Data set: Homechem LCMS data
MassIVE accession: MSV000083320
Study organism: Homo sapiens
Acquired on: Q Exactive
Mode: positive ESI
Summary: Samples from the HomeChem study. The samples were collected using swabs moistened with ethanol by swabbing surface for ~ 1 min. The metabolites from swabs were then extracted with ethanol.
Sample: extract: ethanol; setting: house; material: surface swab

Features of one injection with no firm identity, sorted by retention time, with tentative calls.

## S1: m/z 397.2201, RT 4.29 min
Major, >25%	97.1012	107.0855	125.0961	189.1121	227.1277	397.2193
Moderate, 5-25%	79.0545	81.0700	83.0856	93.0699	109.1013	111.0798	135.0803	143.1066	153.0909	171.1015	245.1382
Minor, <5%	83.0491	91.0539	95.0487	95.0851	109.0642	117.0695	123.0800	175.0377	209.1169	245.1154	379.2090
Tentative composition C19H34NaO7+. Another ion of the same compound would help confirm this. (p = 0.65).
Peak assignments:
  79.0545: C6H7+
  81.0700: C6H9+
  83.0856: C6H11+
  93.0699: C7H9+
  95.0851: C7H11+
  97.1012: C7H13+
  107.0855: C8H11+
  109.1013: C8H13+
  111.0798: C7H11O+
  135.0803: C9H11O+
  143.1066: C8H15O2+
  153.0909: C9H13O2+
  171.1015: C9H15O3+
  189.1121: C9H17O4+
  227.1277: C12H19O4+
  245.1382: C12H21O5+
  397.2193: C19H34NaO7+ precursor

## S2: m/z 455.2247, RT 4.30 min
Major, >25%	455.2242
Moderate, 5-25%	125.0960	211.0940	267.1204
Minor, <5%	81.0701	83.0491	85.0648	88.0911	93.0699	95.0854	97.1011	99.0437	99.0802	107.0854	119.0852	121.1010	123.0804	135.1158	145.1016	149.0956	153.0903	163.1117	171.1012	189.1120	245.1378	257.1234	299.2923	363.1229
Tentative composition C21H36NaO9+.
Peak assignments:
  81.0701: C6H9+
  83.0491: C5H7O+
  85.0648: C5H9O+
  93.0699: C7H9+
  95.0854: C7H11+
  97.1011: C7H13+
  99.0437: C5H7O2+
  99.0802: C6H11O+
  107.0854: C8H11+
  119.0852: C9H11+
  123.0804: C8H11O+
  145.1016: C11H13+
  149.0956: C10H13O+
  153.0903: C9H13O2+
  163.1117: C11H15O+
  171.1012: C9H15O3+
  189.1120: C9H17O4+
  211.0940: C9H16NaO4+
  245.1378: C12H21O5+
  257.1234: C9H21O8+
  267.1204: C12H20NaO5+
  455.2242: C21H36NaO9+ precursor

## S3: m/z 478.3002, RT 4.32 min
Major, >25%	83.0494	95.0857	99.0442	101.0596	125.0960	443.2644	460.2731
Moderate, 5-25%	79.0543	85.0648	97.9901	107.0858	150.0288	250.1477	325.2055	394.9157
C23H44NO9+; most likely C23H40O9 as [M+NH4]+. No structure assigned. (p = 0.83).
Peak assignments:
  79.0543: C6H7+
  83.0494: C5H7O+
  85.0648: C5H9O+
  95.0857: C7H11+
  99.0442: C5H7O2+
  101.0596: C5H9O2+
  107.0858: C8H11+
  443.2644: C23H39O8+ loss of H2O + NH3

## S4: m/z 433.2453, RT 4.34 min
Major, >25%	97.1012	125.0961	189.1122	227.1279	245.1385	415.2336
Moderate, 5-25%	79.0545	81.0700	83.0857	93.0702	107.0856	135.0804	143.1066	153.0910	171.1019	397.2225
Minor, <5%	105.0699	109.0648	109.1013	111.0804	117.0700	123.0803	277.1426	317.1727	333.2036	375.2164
Reads as magnesium adduct ion (MgC18H39N3O5S+). (p = 0.54)

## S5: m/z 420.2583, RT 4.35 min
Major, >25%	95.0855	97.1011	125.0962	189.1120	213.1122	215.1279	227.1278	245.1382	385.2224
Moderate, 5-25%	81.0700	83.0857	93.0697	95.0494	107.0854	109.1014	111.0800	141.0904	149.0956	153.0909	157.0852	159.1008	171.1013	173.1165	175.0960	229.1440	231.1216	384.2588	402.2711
Tentative composition C20H38NO8+.
Peak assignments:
  81.0700: C6H9+
  83.0857: C6H11+
  93.0697: C7H9+
  95.0494: C6H7O+
  95.0855: C7H11+
  97.1011: C7H13+
  107.0854: C8H11+
  109.1014: C8H13+
  111.0800: C7H11O+
  141.0904: C8H13O2+
  149.0956: C10H13O+
  153.0909: C9H13O2+
  157.0852: C8H13O3+
  159.1008: C8H15O3+
  171.1013: C9H15O3+
  173.1165: C9H17O3+
  175.0960: C8H15O4+
  189.1120: C9H17O4+
  213.1122: C11H17O4+
  215.1279: C11H19O4+
  227.1278: C12H19O4+
  229.1440: C12H21O4+
  245.1382: C12H21O5+
  385.2224: C20H33O7+ loss of H2O + NH3

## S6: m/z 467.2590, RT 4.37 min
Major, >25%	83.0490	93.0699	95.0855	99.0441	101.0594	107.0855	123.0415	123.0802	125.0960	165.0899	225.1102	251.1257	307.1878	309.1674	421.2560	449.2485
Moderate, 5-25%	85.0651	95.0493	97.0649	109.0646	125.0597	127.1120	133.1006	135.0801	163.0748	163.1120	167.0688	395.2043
Neutral losses: H2O to 449.2485. Fragments with one fitting formula: 163.1120 C11H15O+, 135.0801 C9H11O+, 127.1120 C8H15O+, 125.0597 C7H9O2+, 123.0802 C8H11O+, 109.0646 C7H9O+, 107.0855 C8H11+, 101.0594 C5H9O2+, 99.0441 C5H7O2+, 97.0649 C6H9O+, 95.0855 C7H11+, 95.0493 C6H7O+, 93.0699 C7H9+, 85.0651 C5H9O+, 83.0490 C5H7O+. No confident formula. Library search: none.

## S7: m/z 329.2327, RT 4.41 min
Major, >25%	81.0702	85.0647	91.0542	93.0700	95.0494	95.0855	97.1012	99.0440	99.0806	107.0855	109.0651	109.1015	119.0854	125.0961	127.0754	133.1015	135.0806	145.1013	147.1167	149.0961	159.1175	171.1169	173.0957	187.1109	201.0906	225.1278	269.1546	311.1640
C18H33O5+; most likely C18H32O5 as [M+H]+. No structure assigned. This scan alone may not settle the call. (p = 0.75).
Peak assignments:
  81.0702: C6H9+
  85.0647: C5H9O+
  91.0542: C7H7+
  93.0700: C7H9+
  95.0494: C6H7O+
  95.0855: C7H11+
  97.1012: C7H13+
  99.0440: C5H7O2+
  99.0806: C6H11O+
  107.0855: C8H11+
  109.0651: C7H9O+
  109.1015: C8H13+
  119.0854: C9H11+
  127.0754: C7H11O2+
  133.1015: C10H13+
  135.0806: C9H11O+
  145.1013: C11H13+
  147.1167: C11H15+
  149.0961: C10H13O+
  159.1175: C12H15+
  171.1169: C13H15+
  173.0957: C12H13O+

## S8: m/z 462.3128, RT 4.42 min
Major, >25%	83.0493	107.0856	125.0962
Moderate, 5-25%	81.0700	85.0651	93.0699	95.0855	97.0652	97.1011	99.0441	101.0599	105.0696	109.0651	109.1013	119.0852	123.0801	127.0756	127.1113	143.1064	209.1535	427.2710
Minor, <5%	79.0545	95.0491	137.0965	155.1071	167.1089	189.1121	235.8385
Fragments with one fitting formula: 143.1064 C8H15O2+, 127.1113 C8H15O+, 127.0756 C7H11O2+, 123.0801 C8H11O+, 119.0852 C9H11+, 109.1013 C8H13+, 109.0651 C7H9O+, 107.0856 C8H11+, 105.0696 C8H9+, 101.0599 C5H9O2+, 99.0441 C5H7O2+, 97.1011 C7H13+, 97.0652 C6H9O+, 95.0855 C7H11+, 93.0699 C7H9+, 85.0651 C5H9O+, 83.0493 C5H7O+, 81.0700 C6H9+. Tentative formulas, best first: C27H45NO3P+ (score 0.10, explains 95%). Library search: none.

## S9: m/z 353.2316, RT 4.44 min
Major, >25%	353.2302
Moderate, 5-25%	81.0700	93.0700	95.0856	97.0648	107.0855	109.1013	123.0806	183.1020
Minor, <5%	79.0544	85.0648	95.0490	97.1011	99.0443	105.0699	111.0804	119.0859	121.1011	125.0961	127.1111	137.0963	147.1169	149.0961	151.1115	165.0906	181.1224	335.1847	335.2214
Composition C20H33O5+; not identified further. This scan alone may not settle the call. (p = 0.97).
Peak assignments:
  79.0544: C6H7+
  81.0700: C6H9+
  85.0648: C5H9O+
  93.0700: C7H9+
  95.0490: C6H7O+
  95.0856: C7H11+
  97.0648: C6H9O+
  97.1011: C7H13+
  99.0443: C5H7O2+
  105.0699: C8H9+
  107.0855: C8H11+
  109.1013: C8H13+
  111.0804: C7H11O+
  119.0859: C9H11+
  123.0806: C8H11O+
  127.1111: C8H15O+
  137.0963: C9H13O+
  147.1169: C11H15+
  149.0961: C10H13O+
  151.1115: C10H15O+
  165.0906: C10H13O2+
  181.1224: C11H17O2+
  183.1020: C10H15O3+
  335.2214: C20H31O4+ loss of H2O
  353.2302: C20H33O5+ precursor

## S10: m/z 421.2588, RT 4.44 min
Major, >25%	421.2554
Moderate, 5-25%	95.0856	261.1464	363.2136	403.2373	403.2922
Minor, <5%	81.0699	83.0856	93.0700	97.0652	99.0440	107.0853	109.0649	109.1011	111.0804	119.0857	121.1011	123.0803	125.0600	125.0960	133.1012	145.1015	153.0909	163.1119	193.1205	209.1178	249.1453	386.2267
Fragments with one fitting formula: 163.1119 C11H15O+, 145.1015 C11H13+, 133.1012 C10H13+, 125.0600 C7H9O2+, 123.0803 C8H11O+, 119.0857 C9H11+, 111.0804 C7H11O+, 109.1011 C8H13+, 109.0649 C7H9O+, 107.0853 C8H11+, 99.0440 C5H7O2+, 97.0652 C6H9O+, 95.0856 C7H11+, 93.0700 C7H9+, 83.0856 C6H11+, 81.0699 C6H9+. No confident formula. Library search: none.

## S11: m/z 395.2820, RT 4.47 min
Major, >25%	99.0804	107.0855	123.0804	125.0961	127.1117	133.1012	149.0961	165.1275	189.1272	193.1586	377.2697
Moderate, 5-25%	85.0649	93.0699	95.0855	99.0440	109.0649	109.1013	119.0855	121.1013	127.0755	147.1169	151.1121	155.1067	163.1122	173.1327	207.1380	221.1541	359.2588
Fragments with one fitting formula: 173.1327 C13H17+, 165.1275 C11H17O+, 163.1122 C11H15O+, 155.1067 C9H15O2+, 151.1121 C10H15O+, 149.0961 C10H13O+, 147.1169 C11H15+, 133.1012 C10H13+, 127.1117 C8H15O+, 127.0755 C7H11O2+, 123.0804 C8H11O+, 119.0855 C9H11+, 109.1013 C8H13+, 109.0649 C7H9O+, 107.0855 C8H11+, 99.0804 C6H11O+, 99.0440 C5H7O2+, 95.0855 C7H11+, 93.0699 C7H9+, 85.0649 C5H9O+. No confident formula. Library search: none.

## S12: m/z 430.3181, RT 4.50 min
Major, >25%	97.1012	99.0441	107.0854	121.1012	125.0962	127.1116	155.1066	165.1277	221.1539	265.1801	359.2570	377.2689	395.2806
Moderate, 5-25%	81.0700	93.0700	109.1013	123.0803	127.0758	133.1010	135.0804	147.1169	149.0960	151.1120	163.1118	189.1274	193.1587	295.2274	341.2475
Tentative composition C23H44NO6+. This scan alone may not settle the call. (p = 0.57).
Peak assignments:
  81.0700: C6H9+
  93.0700: C7H9+
  97.1012: C7H13+
  99.0441: C5H7O2+
  107.0854: C8H11+
  109.1013: C8H13+
  123.0803: C8H11O+
  127.0758: C7H11O2+
  127.1116: C8H15O+
  133.1010: C10H13+
  135.0804: C9H11O+
  147.1169: C11H15+
  149.0960: C10H13O+
  151.1120: C10H15O+
  155.1066: C9H15O2+
  163.1118: C11H15O+
  165.1277: C11H17O+
  189.1274: C13H17O+
  193.1587: C13H21O+
  221.1539: C14H21O2+
  295.2274: C18H31O3+
  341.2475: C23H33O2+ loss of H11NO4
  359.2570: C23H35O3+ loss of H9NO3
  377.2689: C23H37O4+ loss of 2 H2O + NH3
  395.2806: C23H39O5+ loss of H2O + NH3

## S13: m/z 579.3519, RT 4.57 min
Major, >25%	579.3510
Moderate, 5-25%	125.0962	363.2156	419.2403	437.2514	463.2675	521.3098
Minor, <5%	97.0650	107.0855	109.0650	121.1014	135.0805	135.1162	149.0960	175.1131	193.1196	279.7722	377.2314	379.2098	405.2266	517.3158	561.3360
Tentative composition C32H51O9+. This scan alone may not settle the call. (p = 0.79).
Peak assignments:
  97.0650: C6H9O+
  107.0855: C8H11+
  109.0650: C7H9O+
  135.0805: C9H11O+
  135.1162: C10H15+
  149.0960: C10H13O+
  363.2156: C21H31O5+
  377.2314: C22H33O5+
  405.2266: C23H33O6+
  463.2675: C26H39O7+
  517.3158: C30H45O7+ loss of C2H6O2
  521.3098: C29H45O8+ loss of C3H6O
  579.3510: C32H51O9+ precursor

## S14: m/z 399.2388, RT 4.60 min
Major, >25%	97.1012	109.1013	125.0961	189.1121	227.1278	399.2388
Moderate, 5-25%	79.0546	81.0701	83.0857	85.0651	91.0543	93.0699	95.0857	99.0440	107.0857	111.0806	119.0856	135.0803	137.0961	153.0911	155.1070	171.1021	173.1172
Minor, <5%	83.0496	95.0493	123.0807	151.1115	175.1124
C21H35O7+; most likely C21H34O7 as [M+H]+. No structure assigned. (p = 0.73).
Peak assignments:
  79.0546: C6H7+
  81.0701: C6H9+
  83.0857: C6H11+
  85.0651: C5H9O+
  91.0543: C7H7+
  93.0699: C7H9+
  95.0857: C7H11+
  97.1012: C7H13+
  99.0440: C5H7O2+
  107.0857: C8H11+
  109.1013: C8H13+
  111.0806: C7H11O+
  119.0856: C9H11+
  135.0803: C9H11O+
  137.0961: C9H13O+
  153.0911: C9H13O2+
  155.1070: C9H15O2+
  171.1021: C9H15O3+
  173.1172: C9H17O3+
  175.1124: C12H15O+
  189.1121: C9H17O4+
  227.1278: C12H19O4+
  399.2388: C21H35O7+ precursor

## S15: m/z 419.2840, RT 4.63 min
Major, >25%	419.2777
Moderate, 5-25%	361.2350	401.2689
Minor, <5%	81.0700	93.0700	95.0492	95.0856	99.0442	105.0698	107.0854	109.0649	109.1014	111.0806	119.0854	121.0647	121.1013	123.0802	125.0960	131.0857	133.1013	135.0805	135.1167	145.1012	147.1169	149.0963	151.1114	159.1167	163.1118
Fragments with one fitting formula: 163.1118 C11H15O+, 159.1167 C12H15+, 151.1114 C10H15O+, 149.0963 C10H13O+, 147.1169 C11H15+, 145.1012 C11H13+, 135.1167 C10H15+, 135.0805 C9H11O+, 133.1013 C10H13+, 131.0857 C10H11+, 123.0802 C8H11O+, 121.0647 C8H9O+, 119.0854 C9H11+, 111.0806 C7H11O+, 109.1014 C8H13+, 109.0649 C7H9O+, 107.0854 C8H11+, 105.0698 C8H9+, 99.0442 C5H7O2+, 95.0856 C7H11+, 95.0492 C6H7O+, 93.0700 C7H9+, 81.0700 C6H9+. No confident formula. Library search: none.

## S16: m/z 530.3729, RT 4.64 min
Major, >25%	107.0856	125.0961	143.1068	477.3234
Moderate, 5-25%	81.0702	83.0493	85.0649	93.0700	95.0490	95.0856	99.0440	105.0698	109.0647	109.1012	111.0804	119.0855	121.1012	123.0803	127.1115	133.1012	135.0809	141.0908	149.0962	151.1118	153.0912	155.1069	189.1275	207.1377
Fragments with one fitting formula: 155.1069 C9H15O2+, 153.0912 C9H13O2+, 151.1118 C10H15O+, 149.0962 C10H13O+, 143.1068 C8H15O2+, 141.0908 C8H13O2+, 135.0809 C9H11O+, 133.1012 C10H13+, 127.1115 C8H15O+, 123.0803 C8H11O+, 119.0855 C9H11+, 111.0804 C7H11O+, 109.1012 C8H13+, 109.0647 C7H9O+, 107.0856 C8H11+, 105.0698 C8H9+, 99.0440 C5H7O2+, 95.0856 C7H11+, 95.0490 C6H7O+, 93.0700 C7H9+, 85.0649 C5H9O+, 83.0493 C5H7O+, 81.0702 C6H9+. No confident formula. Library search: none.

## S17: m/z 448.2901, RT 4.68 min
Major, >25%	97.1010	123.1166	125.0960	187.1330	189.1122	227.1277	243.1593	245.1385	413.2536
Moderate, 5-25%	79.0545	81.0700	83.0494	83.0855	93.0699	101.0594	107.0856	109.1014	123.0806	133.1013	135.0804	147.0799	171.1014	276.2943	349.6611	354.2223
Tentative composition C22H42NO8+.
Peak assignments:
  79.0545: C6H7+
  81.0700: C6H9+
  83.0494: C5H7O+
  83.0855: C6H11+
  93.0699: C7H9+
  97.1010: C7H13+
  101.0594: C5H9O2+
  107.0856: C8H11+
  109.1014: C8H13+
  123.0806: C8H11O+
  123.1166: C9H15+
  133.1013: C10H13+
  135.0804: C9H11O+
  147.0799: C10H11O+
  171.1014: C9H15O3+
  187.1330: C10H19O3+
  189.1122: C9H17O4+
  227.1277: C12H19O4+
  243.1593: C13H23O4+
  245.1385: C12H21O5+
  413.2536: C22H37O7+ loss of H2O + NH3

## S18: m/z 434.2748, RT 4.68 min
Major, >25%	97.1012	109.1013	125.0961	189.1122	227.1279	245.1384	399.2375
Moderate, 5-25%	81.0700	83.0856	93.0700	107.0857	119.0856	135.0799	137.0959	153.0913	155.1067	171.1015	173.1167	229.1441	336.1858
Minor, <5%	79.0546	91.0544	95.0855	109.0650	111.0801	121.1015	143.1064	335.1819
Tentative composition C21H40NO8+.
Peak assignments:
  79.0546: C6H7+
  81.0700: C6H9+
  83.0856: C6H11+
  93.0700: C7H9+
  95.0855: C7H11+
  97.1012: C7H13+
  107.0857: C8H11+
  109.1013: C8H13+
  119.0856: C9H11+
  135.0799: C9H11O+
  137.0959: C9H13O+
  143.1064: C8H15O2+
  153.0913: C9H13O2+
  155.1067: C9H15O2+
  171.1015: C9H15O3+
  173.1167: C9H17O3+
  189.1122: C9H17O4+
  227.1279: C12H19O4+
  229.1441: C12H21O4+
  245.1384: C12H21O5+
  399.2375: C21H35O7+ loss of H2O + NH3

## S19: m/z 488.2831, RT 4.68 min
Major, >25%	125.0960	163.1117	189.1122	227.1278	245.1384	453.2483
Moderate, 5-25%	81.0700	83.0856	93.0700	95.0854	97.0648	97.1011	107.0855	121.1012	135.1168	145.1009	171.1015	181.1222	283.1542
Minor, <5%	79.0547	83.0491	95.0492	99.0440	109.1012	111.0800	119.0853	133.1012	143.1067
Fragments with one fitting formula: 171.1015 C9H15O3+, 163.1117 C11H15O+, 145.1009 C11H13+, 135.1168 C10H15+, 107.0855 C8H11+, 97.1011 C7H13+, 97.0648 C6H9O+, 95.0854 C7H11+, 93.0700 C7H9+, 83.0856 C6H11+, 81.0700 C6H9+. No confident formula. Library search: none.
